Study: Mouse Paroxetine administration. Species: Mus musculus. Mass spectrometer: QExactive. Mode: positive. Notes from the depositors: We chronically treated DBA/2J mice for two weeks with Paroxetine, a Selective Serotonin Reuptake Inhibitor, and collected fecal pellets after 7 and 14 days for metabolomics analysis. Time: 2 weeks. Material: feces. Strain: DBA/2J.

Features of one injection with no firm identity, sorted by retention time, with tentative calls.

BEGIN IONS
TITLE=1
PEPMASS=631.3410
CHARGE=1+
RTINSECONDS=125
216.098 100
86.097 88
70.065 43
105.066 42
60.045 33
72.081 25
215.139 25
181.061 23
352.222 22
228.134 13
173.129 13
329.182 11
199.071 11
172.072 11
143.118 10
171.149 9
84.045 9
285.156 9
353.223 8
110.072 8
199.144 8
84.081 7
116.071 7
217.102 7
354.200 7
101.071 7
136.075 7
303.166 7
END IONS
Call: Best ion formula, uncertain: C26H47N8O10+. Confidence 0.50.
Peaks:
- m/z 354.200 C12H28N5O7+
- m/z 303.166 C12H23N4O5+
- m/z 228.134 C10H18N3O3+
- m/z 215.139 C10H19N2O3+
- m/z 199.144 C10H19N2O2+
- m/z 199.071 C8H11N2O4+
- m/z 181.061 C8H9N2O3+
- m/z 173.129 C8H17N2O2+
- m/z 172.072 C6H10N3O3+
- m/z 171.149 C9H19N2O+
- m/z 143.118 C7H15N2O+
- m/z 136.075 C8H10NO+
- m/z 116.071 C5H10NO2+
- m/z 110.072 C5H8N3+
- m/z 105.066 C3H9N2O2+
- m/z 101.071 C4H9N2O+
- m/z 86.097 C5H12N+
- m/z 84.081 C5H10N+
- m/z 84.045 C4H6NO+
- m/z 72.081 C4H10N+
- m/z 70.065 C4H8N+
- m/z 60.045 C2H6NO+

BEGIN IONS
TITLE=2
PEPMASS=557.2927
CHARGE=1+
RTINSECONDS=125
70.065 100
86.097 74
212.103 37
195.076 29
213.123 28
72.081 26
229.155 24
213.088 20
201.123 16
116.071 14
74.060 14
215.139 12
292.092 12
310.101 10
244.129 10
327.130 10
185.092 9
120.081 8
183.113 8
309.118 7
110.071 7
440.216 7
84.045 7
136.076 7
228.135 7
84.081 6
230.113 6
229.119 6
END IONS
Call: Ion C24H41N6O9+, likely [M+H]+ of C24H40N6O9; structure open. Confidence 0.75.
Peaks:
- m/z 440.216 C19H30N5O7+ loss of C5H11NO2
- m/z 327.130 C13H19N4O6+
- m/z 292.092 C13H14N3O5+
- m/z 244.129 C10H18N3O4+
- m/z 230.113 C9H16N3O4+
- m/z 229.155 C11H21N2O3+
- m/z 228.135 C10H18N3O3+
- m/z 215.139 C10H19N2O3+
- m/z 213.123 C10H17N2O3+
- m/z 212.103 C9H14N3O3+
- m/z 201.123 C9H17N2O3+
- m/z 195.076 C9H11N2O3+
- m/z 185.092 C8H13N2O3+
- m/z 183.113 C9H15N2O2+
- m/z 136.076 C8H10NO+
- m/z 116.071 C5H10NO2+
- m/z 110.071 C5H8N3+
- m/z 86.097 C5H12N+
- m/z 84.081 C5H10N+
- m/z 84.045 C4H6NO+
- m/z 74.060 C3H8NO+
- m/z 72.081 C4H10N+
- m/z 70.065 C4H8N+

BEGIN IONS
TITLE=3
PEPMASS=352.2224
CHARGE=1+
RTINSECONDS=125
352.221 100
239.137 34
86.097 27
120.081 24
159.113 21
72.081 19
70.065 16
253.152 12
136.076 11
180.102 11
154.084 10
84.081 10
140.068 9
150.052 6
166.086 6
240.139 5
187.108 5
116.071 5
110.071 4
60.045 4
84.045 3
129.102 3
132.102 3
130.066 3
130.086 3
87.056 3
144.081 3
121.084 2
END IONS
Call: Ion C16H31N3NaO4+, likely [M+Na]+ of C16H31N3O4; structure open. Confidence 0.73.
Peaks:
- m/z 352.221 precursor
- m/z 253.152 C11H22N2NaO3+ loss of C5H9NO
- m/z 239.137 C10H20N2NaO3+ loss of C6H11NO
- m/z 187.108 C8H15N2O3+ loss of C8H16NNaO
- m/z 180.102 C10H14NO2+ loss of C6H17N2NaO2
- m/z 166.086 C9H12NO2+ loss of C7H19N2NaO2
- m/z 159.113 C7H15N2O2+ loss of C9H16NNaO2
- m/z 154.084 C6H13NNaO2+ loss of C10H18N2O2
- m/z 150.052 C6H9NNaO2+
- m/z 144.081 C10H10N+
- m/z 140.068 C5H11NNaO2+
- m/z 136.076 C8H10NO+
- m/z 132.102 C6H14NO2+
- m/z 130.086 C6H12NO2+
- m/z 130.066 C9H8N+
- m/z 129.102 C6H13N2O+
- m/z 116.071 C5H10NO2+
- m/z 110.071 C5H8N3+
- m/z 87.056 C3H7N2O+
- m/z 86.097 C5H12N+
- m/z 84.081 C5H10N+
- m/z 84.045 C4H6NO+
- m/z 72.081 C4H10N+
- m/z 70.065 C4H8N+
- m/z 60.045 C2H6NO+
Possible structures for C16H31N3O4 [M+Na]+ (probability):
- Val-Val-Ile, CCC(C)C(NC(=O)C(NC(=O)C(N)C(C)C)C(C)C)C(=O)O: 0.10
- Val-Val-Leu, CC(C)CC(NC(=O)C(NC(=O)C(N)C(C)C)C(C)C)C(=O)O: 0.03
- not listed: 0.87

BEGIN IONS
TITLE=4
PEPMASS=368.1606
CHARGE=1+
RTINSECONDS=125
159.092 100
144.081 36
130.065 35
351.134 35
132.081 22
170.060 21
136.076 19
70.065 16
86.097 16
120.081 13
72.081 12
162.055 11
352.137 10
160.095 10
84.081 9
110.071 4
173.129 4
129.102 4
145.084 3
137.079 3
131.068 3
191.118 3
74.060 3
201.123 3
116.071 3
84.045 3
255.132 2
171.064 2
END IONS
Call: Tentatively Tryptophyltyrosine, NC(Cc1c[nH]c2ccccc12)C(=O)NC(Cc1ccc(O)cc1)C(=O)O or a related isomer (C20H21N3O4, [M+H]+). Confidence 0.69.
Peaks:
- m/z 351.134 C20H19N2O4+ loss of NH3
- m/z 170.060 C11H8NO+ loss of C9H14N2O3
- m/z 162.055 C9H8NO2+
- m/z 159.092 C10H11N2+
- m/z 144.081 C10H10N+
- m/z 136.076 C8H10NO+
- m/z 132.081 C9H10N+
- m/z 130.065 C9H8N+
- m/z 110.071 C5H8N3+
- m/z 86.097 C5H12N+
- m/z 84.081 C5H10N+
- m/z 72.081 C4H10N+
- m/z 70.065 C4H8N+
Possible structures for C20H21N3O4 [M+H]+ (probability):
- Tryptophyltyrosine, NC(Cc1c[nH]c2ccccc12)C(=O)NC(Cc1ccc(O)cc1)C(=O)O: 0.69
- YW dipeptide, NC(Cc1ccc(O)cc1)C(=O)NC(Cc1c[nH]c2ccccc12)C(=O)O: 0.04
- not listed: 0.27

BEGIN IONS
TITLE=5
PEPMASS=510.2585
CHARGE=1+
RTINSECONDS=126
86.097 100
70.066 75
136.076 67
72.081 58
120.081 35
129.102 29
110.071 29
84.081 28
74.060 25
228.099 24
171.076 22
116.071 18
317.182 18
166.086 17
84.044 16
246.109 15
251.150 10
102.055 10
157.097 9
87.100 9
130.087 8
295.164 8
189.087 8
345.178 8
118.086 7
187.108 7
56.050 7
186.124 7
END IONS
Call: Fragments with one fitting formula: 118.086 C5H12NO2+, 116.071 C5H10NO2+, 102.055 C4H8NO2+, 86.097 C5H12N+, 84.081 C5H10N+, 84.044 C4H6NO+, 74.060 C3H8NO+, 72.081 C4H10N+, 70.066 C4H8N+, 56.050 C3H6N+. Commonly read as 86.097 (leucine or isoleucine immonium), 84.081 (lysine or pipecolate immonium), 84.044 (glutamate or glutamine fragment), though other structures fit.

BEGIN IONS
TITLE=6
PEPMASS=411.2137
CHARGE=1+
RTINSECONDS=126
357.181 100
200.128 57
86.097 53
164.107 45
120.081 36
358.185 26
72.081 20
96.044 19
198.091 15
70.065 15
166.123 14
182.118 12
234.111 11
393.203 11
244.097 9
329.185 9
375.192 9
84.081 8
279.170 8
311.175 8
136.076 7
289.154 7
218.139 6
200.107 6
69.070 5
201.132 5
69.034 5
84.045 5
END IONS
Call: Ion C20H31N2O7+, likely [M+H]+ of C20H30N2O7; structure open. This scan alone may not settle the call. Confidence 0.74.
Peaks:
- m/z 393.203 C20H29N2O6+ loss of H2O
- m/z 375.192 C20H27N2O5+ loss of 2 H2O
- m/z 357.181 C20H25N2O4+ loss of 3 H2O
- m/z 329.185 C19H25N2O3+ loss of CH6O4
- m/z 311.175 C19H23N2O2+ loss of CH8O5
- m/z 289.154 C16H21N2O3+ loss of C4H10O4
- m/z 279.170 C15H23N2O3+ loss of C5H8O4
- m/z 234.111 C13H16NO3+ loss of C7H15NO4
- m/z 218.139 C10H20NO4+ loss of C10H11NO3
- m/z 200.128 C10H18NO3+
- m/z 200.107 C13H14NO+
- m/z 198.091 C13H12NO+
- m/z 182.118 C10H16NO2+
- m/z 166.123 C10H16NO+
- m/z 164.107 C10H14NO+
- m/z 136.076 C8H10NO+
- m/z 96.044 C5H6NO+
- m/z 86.097 C5H12N+
- m/z 84.081 C5H10N+
- m/z 84.045 C4H6NO+
- m/z 72.081 C4H10N+
- m/z 70.065 C4H8N+
- m/z 69.070 C5H9+
- m/z 69.034 C4H5O+

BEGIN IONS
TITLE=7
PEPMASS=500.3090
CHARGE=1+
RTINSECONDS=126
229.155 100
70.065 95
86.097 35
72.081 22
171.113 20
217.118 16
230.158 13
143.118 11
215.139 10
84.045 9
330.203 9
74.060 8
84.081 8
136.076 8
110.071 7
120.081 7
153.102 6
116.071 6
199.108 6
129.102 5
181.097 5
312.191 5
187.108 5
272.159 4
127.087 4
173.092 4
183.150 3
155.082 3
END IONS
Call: Ion C23H42N5O7+, likely [M+H]+ of C23H41N5O7; structure open. Confidence 0.85.
Peaks:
- m/z 330.203 C15H28N3O5+ loss of C8H14N2O2
- m/z 312.191 C15H26N3O4+ loss of C8H16N2O3
- m/z 272.159 C12H22N3O4+
- m/z 229.155 C11H21N2O3+
- m/z 217.118 C9H17N2O4+
- m/z 215.139 C10H19N2O3+
- m/z 199.108 C9H15N2O3+
- m/z 187.108 C8H15N2O3+
- m/z 181.097 C9H13N2O2+
- m/z 171.113 C8H15N2O2+
- m/z 153.102 C8H13N2O+
- m/z 143.118 C7H15N2O+
- m/z 136.076 C8H10NO+
- m/z 129.102 C6H13N2O+
- m/z 127.087 C6H11N2O+
- m/z 116.071 C5H10NO2+
- m/z 110.071 C5H8N3+
- m/z 86.097 C5H12N+
- m/z 84.081 C5H10N+
- m/z 84.045 C4H6NO+
- m/z 74.060 C3H8NO+
- m/z 72.081 C4H10N+
- m/z 70.065 C4H8N+

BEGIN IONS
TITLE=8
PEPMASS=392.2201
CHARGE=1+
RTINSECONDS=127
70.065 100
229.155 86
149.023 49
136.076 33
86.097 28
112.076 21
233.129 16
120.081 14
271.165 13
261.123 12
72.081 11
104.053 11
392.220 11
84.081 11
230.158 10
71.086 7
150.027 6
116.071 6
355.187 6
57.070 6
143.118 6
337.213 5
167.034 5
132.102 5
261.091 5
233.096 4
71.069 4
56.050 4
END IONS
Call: Tentatively Tyr-Pro-Ile, CCC(C)C(NC(=O)C1CCCN1C(=O)C(N)Cc1ccc(O)cc1)C(=O)O or a related isomer (C20H29N3O5, [M+H]+). Confidence 0.52.
Peaks:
- m/z 392.220 precursor
- m/z 337.213 C18H29N2O4+ loss of C2HNO
- m/z 271.165 C13H23N2O4+ loss of C7H7NO
- m/z 261.123 C14H17N2O3+ loss of C6H13NO2
- m/z 233.129 C13H17N2O2+ loss of C7H13NO3
- m/z 233.096 C17H13O+ loss of C3H17N3O4
- m/z 229.155 C11H21N2O3+ loss of C9H9NO2
- m/z 167.034 C8H7O4+
- m/z 149.023 C8H5O3+
- m/z 143.118 C7H15N2O+
- m/z 136.076 C8H10NO+
- m/z 132.102 C6H14NO2+
- m/z 116.071 C5H10NO2+
- m/z 112.076 C6H10NO+
- m/z 86.097 C5H12N+
- m/z 84.081 C5H10N+
- m/z 72.081 C4H10N+
- m/z 71.086 C5H11+
- m/z 70.065 C4H8N+
- m/z 57.070 C4H9+
- m/z 56.050 C3H6N+
Possible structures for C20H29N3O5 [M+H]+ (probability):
- Tyr-Pro-Ile, CCC(C)C(NC(=O)C1CCCN1C(=O)C(N)Cc1ccc(O)cc1)C(=O)O: 0.17
- Tyr-Pro-Leu, CC(C)CC(NC(=O)C1CCCN1C(=O)C(N)Cc1ccc(O)cc1)C(=O)O: 0.17
- not listed: 0.66

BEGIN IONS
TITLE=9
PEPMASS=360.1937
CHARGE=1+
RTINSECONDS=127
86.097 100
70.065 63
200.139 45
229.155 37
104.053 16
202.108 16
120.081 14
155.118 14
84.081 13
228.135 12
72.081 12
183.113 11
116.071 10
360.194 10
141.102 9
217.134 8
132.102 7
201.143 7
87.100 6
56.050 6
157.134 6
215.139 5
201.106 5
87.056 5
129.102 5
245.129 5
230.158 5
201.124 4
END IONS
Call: Tentatively Met-Pro-Ile, CCC(C)C(NC(=O)C1CCCN1C(=O)C(N)CCSC)C(=O)O or a related isomer (C16H29N3O4S, [M+H]+). Confidence 0.51.
Peaks:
- m/z 360.194 precursor
- m/z 245.129 C14H17N2O2+ loss of C2H13NO2S
- m/z 229.155 C11H21N2O3+ loss of C5H9NOS
- m/z 228.135 C10H18N3O3+ loss of C6H12OS
- m/z 217.134 C13H17N2O+ loss of C3H13NO3S
- m/z 215.139 C10H19N2O3+ loss of C6H11NOS
- m/z 202.108 C9H16NO4+ loss of C7H14N2S
- m/z 201.124 C9H17N2O3+ loss of C7H13NOS
- m/z 201.106 C9H17N2OS+ loss of C7H13NO3
- m/z 200.139 C9H18N3O2+ loss of C7H12O2S
- m/z 183.113 C9H15N2O2+ loss of C7H15NO2S
- m/z 157.134 C8H17N2O+
- m/z 155.118 C8H15N2O+
- m/z 141.102 C7H13N2O+
- m/z 132.102 C6H14NO2+
- m/z 129.102 C6H13N2O+
- m/z 116.071 C5H10NO2+
- m/z 104.053 C4H10NS+
- m/z 87.056 C3H7N2O+
- m/z 86.097 C5H12N+
- m/z 84.081 C5H10N+
- m/z 72.081 C4H10N+
- m/z 70.065 C4H8N+
- m/z 56.050 C3H6N+
Possible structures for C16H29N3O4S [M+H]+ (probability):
- Met-Pro-Ile, CCC(C)C(NC(=O)C1CCCN1C(=O)C(N)CCSC)C(=O)O: 0.23
- not listed: 0.77

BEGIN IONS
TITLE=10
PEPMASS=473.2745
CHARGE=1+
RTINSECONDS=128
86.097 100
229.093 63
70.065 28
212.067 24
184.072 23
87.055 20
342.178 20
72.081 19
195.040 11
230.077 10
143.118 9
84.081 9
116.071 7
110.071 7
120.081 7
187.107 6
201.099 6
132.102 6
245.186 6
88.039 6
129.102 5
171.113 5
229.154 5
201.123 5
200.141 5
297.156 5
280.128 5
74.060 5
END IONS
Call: Ion C20H37N6O7+, likely [M+H]+ of C20H36N6O7; structure open. Confidence 0.86.
Peaks:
- m/z 342.178 C14H24N5O5+ loss of C6H13NO2
- m/z 297.156 C13H21N4O4+ loss of C7H16N2O3
- m/z 280.128 C13H18N3O4+ loss of C7H19N3O3
- m/z 245.186 C12H25N2O3+
- m/z 230.077 C8H12N3O5+
- m/z 229.154 C11H21N2O3+
- m/z 229.093 C8H13N4O4+
- m/z 212.067 C8H10N3O4+
- m/z 201.123 C9H17N2O3+
- m/z 201.099 C7H13N4O3+
- m/z 195.040 C8H7N2O4+
- m/z 187.107 C8H15N2O3+
- m/z 184.072 C7H10N3O3+
- m/z 171.113 C8H15N2O2+
- m/z 143.118 C7H15N2O+
- m/z 132.102 C6H14NO2+
- m/z 129.102 C6H13N2O+
- m/z 116.071 C5H10NO2+
- m/z 110.071 C5H8N3+
- m/z 88.039 C3H6NO2+
- m/z 87.055 C3H7N2O+
- m/z 86.097 C5H12N+
- m/z 84.081 C5H10N+
- m/z 74.060 C3H8NO+
- m/z 72.081 C4H10N+
- m/z 70.065 C4H8N+

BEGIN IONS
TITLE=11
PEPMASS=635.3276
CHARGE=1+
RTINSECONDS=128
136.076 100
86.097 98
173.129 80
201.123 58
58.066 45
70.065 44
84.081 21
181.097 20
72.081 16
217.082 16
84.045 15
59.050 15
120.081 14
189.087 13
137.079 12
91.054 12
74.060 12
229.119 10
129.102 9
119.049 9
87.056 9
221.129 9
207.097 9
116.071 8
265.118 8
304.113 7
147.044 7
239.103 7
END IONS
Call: Fragments with one fitting formula: 116.071 C5H10NO2+, 91.054 C7H7+, 87.056 C3H7N2O+, 86.097 C5H12N+, 84.081 C5H10N+, 84.045 C4H6NO+, 74.060 C3H8NO+, 72.081 C4H10N+, 70.065 C4H8N+, 59.050 C3H7O+, 58.066 C3H8N+. Commonly read as 86.097 (leucine or isoleucine immonium), 84.081 (lysine or pipecolate immonium), 84.045 (glutamate or glutamine fragment), though other structures fit.

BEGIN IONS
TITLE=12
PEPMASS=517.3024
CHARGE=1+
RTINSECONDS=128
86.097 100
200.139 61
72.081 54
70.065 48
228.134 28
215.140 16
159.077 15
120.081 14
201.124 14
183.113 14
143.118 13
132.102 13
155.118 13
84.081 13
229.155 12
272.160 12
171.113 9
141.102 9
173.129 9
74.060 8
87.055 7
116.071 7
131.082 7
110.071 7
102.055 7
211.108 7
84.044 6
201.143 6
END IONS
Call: Fragments with one fitting formula: 116.071 C5H10NO2+, 102.055 C4H8NO2+, 87.055 C3H7N2O+, 86.097 C5H12N+, 84.081 C5H10N+, 84.044 C4H6NO+, 74.060 C3H8NO+, 72.081 C4H10N+, 70.065 C4H8N+. Commonly read as 86.097 (leucine or isoleucine immonium), 70.065 (proline immonium), though other structures fit.

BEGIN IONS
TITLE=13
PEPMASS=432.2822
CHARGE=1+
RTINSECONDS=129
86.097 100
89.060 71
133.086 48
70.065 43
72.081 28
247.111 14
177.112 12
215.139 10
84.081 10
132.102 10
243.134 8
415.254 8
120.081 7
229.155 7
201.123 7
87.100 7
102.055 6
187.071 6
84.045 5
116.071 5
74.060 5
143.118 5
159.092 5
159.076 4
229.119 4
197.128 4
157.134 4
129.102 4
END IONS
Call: Best ion formula, uncertain: C18H42NO10+. This scan alone may not settle the call. Confidence 0.90.
Peaks:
- m/z 415.254 C18H39O10+ loss of NH3
- m/z 177.112 C8H17O4+
- m/z 133.086 C6H13O3+
- m/z 89.060 C4H9O2+

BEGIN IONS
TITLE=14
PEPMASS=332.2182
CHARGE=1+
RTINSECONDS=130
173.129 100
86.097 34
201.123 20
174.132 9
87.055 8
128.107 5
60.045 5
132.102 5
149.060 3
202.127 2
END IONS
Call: Tentatively Ser-Ile-Leu, CCC(C)C(NC(=O)C(N)CO)C(=O)NC(CC(C)C)C(=O)O or a related isomer (C15H29N3O5, [M+H]+). Class: Carboxylic acids and derivatives. Confidence 0.51.
Peaks:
- m/z 201.123 C9H17N2O3+ loss of C6H13NO2
- m/z 173.129 C8H17N2O2+ loss of C7H13NO3
- m/z 132.102 C6H14NO2+
- m/z 128.107 C7H14NO+
- m/z 87.055 C3H7N2O+
- m/z 86.097 C5H12N+
- m/z 60.045 C2H6NO+
Possible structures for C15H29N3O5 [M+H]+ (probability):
- Ser-Ile-Ile, CCC(C)C(NC(=O)C(NC(=O)C(N)CO)C(C)CC)C(=O)O: 0.16
- Ser-Ile-Leu, CCC(C)C(NC(=O)C(N)CO)C(=O)NC(CC(C)C)C(=O)O: 0.10
- Ser-Leu-Leu, CC(C)CC(NC(=O)C(CC(C)C)NC(=O)C(N)CO)C(=O)O: 0.04
- Ser-Leu-Ile, CCC(C)C(NC(=O)C(CC(C)C)NC(=O)C(N)CO)C(=O)O: 0.04
- not listed: 0.66

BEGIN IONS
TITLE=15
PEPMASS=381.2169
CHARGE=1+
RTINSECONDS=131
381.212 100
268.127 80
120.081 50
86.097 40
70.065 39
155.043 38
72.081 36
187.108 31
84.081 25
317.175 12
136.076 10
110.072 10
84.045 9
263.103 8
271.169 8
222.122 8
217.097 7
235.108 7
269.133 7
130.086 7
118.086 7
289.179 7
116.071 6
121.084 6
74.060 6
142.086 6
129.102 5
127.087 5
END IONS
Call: Fragments with one fitting formula: 118.086 C5H12NO2+, 116.071 C5H10NO2+, 86.097 C5H12N+, 84.081 C5H10N+, 84.045 C4H6NO+, 74.060 C3H8NO+, 72.081 C4H10N+, 70.065 C4H8N+. Commonly read as 86.097 (leucine or isoleucine immonium), 84.081 (lysine or pipecolate immonium), 70.065 (proline immonium), though other structures fit. Tentative formulas, best first: C23H29N2O3+ (79% of fragment height).

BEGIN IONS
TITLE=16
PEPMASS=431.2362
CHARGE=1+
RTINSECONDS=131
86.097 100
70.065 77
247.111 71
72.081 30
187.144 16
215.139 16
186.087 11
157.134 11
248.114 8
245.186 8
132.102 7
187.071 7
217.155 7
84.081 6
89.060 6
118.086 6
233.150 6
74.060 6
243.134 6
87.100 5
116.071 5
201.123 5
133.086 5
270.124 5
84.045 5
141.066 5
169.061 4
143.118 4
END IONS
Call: Fragments with one fitting formula: 118.086 C5H12NO2+, 116.071 C5H10NO2+, 89.060 C4H9O2+, 86.097 C5H12N+, 84.081 C5H10N+, 74.060 C3H8NO+, 72.081 C4H10N+, 70.065 C4H8N+. Commonly read as 86.097 (leucine or isoleucine immonium), 70.065 (proline immonium), though other structures fit.

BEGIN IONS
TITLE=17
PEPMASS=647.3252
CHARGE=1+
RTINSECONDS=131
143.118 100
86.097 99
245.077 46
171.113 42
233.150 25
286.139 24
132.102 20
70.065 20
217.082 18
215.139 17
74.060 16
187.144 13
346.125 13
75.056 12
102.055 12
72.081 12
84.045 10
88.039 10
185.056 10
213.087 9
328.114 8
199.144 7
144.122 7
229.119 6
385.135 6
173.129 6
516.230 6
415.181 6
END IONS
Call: Ion C27H47N6O12+, likely [M+H]+ of C27H46N6O12; structure open. Confidence 0.86.
Peaks:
- m/z 516.230 C21H34N5O10+ loss of C6H13NO2
- m/z 346.125 C13H20N3O8+
- m/z 286.139 C12H20N3O5+
- m/z 215.139 C10H19N2O3+
- m/z 213.087 C9H13N2O4+
- m/z 199.144 C10H19N2O2+
- m/z 187.144 C9H19N2O2+
- m/z 173.129 C8H17N2O2+
- m/z 171.113 C8H15N2O2+
- m/z 143.118 C7H15N2O+
- m/z 132.102 C6H14NO2+
- m/z 102.055 C4H8NO2+
- m/z 88.039 C3H6NO2+
- m/z 86.097 C5H12N+
- m/z 84.045 C4H6NO+
- m/z 75.056 C2H7N2O+
- m/z 74.060 C3H8NO+
- m/z 72.081 C4H10N+
- m/z 70.065 C4H8N+

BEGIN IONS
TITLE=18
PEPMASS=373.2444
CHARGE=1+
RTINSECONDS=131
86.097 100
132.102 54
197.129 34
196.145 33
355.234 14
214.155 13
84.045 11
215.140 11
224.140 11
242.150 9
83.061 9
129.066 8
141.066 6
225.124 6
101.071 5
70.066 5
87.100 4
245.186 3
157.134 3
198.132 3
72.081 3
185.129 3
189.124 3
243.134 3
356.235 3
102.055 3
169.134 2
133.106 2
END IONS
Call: Tentatively Gln-Leu-Ile, CCC(C)C(NC(=O)C(CC(C)C)NC(=O)C(N)CCC(N)=O)C(=O)O or a related isomer (C17H32N4O5, [M+H]+). Class: Carboxylic acids and derivatives. Confidence 0.51.
Peaks:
- m/z 355.234 C17H31N4O4+ loss of H2O
- m/z 242.150 C11H20N3O3+ loss of C6H13NO2
- m/z 225.124 C11H17N2O3+ loss of C6H16N2O2
- m/z 224.140 C11H18N3O2+ loss of C6H15NO3
- m/z 215.140 C10H19N2O3+ loss of C7H14N2O2
- m/z 214.155 C10H20N3O2+ loss of C7H13NO3
- m/z 197.129 C10H17N2O2+ loss of C7H16N2O3
- m/z 196.145 C10H18N3O+ loss of C7H15NO4
- m/z 141.066 C6H9N2O2+
- m/z 132.102 C6H14NO2+
- m/z 129.066 C5H9N2O2+
- m/z 101.071 C4H9N2O+
- m/z 86.097 C5H12N+
- m/z 84.045 C4H6NO+
- m/z 83.061 C4H7N2+
- m/z 70.066 C4H8N+

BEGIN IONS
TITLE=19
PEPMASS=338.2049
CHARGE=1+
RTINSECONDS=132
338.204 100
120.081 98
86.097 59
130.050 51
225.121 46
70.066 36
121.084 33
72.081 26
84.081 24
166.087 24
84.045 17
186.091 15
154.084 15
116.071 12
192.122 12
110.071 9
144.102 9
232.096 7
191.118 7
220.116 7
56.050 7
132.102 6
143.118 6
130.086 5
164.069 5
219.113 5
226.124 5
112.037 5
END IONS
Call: Ion C15H29N3NaO4+, likely [M+Na]+ of C15H29N3O4; structure open. This scan alone may not settle the call. Confidence 0.89.
Peaks:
- m/z 338.204 precursor
- m/z 225.121 C9H18N2NaO3+ loss of C6H11NO
- m/z 219.113 C12H15N2O2+ loss of C3H14NNaO2
- m/z 186.091 C12H12NO+ loss of C3H17N2NaO3
- m/z 166.087 C9H12NO2+ loss of C6H17N2NaO2
- m/z 164.069 C7H11NNaO2+ loss of C8H18N2O2
- m/z 154.084 C6H13NNaO2+ loss of C9H16N2O2
- m/z 144.102 C7H14NO2+ loss of C8H15N2NaO2
- m/z 143.118 C7H15N2O+ loss of C8H14NNaO3
- m/z 132.102 C6H14NO2+
- m/z 130.086 C6H12NO2+
- m/z 130.050 C5H8NO3+
- m/z 116.071 C5H10NO2+
- m/z 112.037 C3H7NNaO2+
- m/z 110.071 C5H8N3+
- m/z 86.097 C5H12N+
- m/z 84.081 C5H10N+
- m/z 84.045 C4H6NO+
- m/z 72.081 C4H10N+
- m/z 70.066 C4H8N+
- m/z 56.050 C3H6N+
